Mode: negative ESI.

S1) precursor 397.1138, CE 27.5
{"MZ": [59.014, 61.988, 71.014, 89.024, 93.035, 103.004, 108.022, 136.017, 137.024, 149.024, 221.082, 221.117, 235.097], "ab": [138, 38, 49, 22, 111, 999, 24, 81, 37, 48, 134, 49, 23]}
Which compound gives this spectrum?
Losses from the precursor: C6H8O6 to 221.082. C18H21O10-; most likely C18H22O10 as [M-H]-. No structure assigned. Confidence 0.78.

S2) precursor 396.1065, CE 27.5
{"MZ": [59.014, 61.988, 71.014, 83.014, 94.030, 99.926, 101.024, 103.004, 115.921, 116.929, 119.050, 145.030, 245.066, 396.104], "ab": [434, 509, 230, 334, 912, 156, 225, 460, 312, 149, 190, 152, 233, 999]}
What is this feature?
Small ions: 103.004 C3H3O4-, 101.024 C4H5O3-, 94.030 C5H4NO-, 83.014 C4H3O2-, 71.014 C3H3O2-, 59.014 C2H3O2-.

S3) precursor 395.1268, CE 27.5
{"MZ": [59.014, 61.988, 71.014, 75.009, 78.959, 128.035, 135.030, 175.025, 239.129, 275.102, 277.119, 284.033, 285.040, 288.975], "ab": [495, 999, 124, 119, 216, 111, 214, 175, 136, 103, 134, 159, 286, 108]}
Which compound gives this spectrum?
Small ions: 75.009 C2H3O3-, 71.014 C3H3O2-, 59.014 C2H3O2-.

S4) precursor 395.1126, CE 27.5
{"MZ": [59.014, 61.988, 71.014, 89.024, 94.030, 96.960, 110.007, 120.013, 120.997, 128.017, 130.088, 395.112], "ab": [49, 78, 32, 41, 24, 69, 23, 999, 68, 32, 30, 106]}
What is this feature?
Ranked ion formulas (unconfirmed): C14H23N2O9S-, score 0.55. If right, neutral C14H24N2O9S, [M-H]-.

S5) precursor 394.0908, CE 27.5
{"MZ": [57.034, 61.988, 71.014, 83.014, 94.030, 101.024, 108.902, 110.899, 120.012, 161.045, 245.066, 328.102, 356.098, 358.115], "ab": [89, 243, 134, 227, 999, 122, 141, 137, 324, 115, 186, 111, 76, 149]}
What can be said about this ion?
Losses from the precursor: HCl to 358.115. Small ions: 101.024 C4H5O3-, 94.030 C5H4NO-, 83.014 C4H3O2-, 71.014 C3H3O2-, 57.034 C3H5O-.

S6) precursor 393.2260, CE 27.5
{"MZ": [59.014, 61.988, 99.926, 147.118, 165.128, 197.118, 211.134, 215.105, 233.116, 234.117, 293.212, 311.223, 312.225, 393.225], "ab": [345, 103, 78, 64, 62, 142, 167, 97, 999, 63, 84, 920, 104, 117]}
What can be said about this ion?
Small ions: 147.118 C11H15-, 59.014 C2H3O2-.

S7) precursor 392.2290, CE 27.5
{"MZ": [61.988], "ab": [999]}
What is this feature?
Tentative composition C18H34NO8-. Confidence 0.67.

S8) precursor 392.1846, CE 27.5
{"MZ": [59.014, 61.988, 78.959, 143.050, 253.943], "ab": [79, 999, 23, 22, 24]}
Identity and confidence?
Small ions: 59.014 C2H3O2-. Ranked ion formulas (unconfirmed): C17H31NO7P-, score 0.36.

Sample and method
Organism listed for the study: Sedum alfredii
MS platform: Q Exactive
Data set: Reference metabolome of Sedum alfredii, several tissues, redundant spectra removed
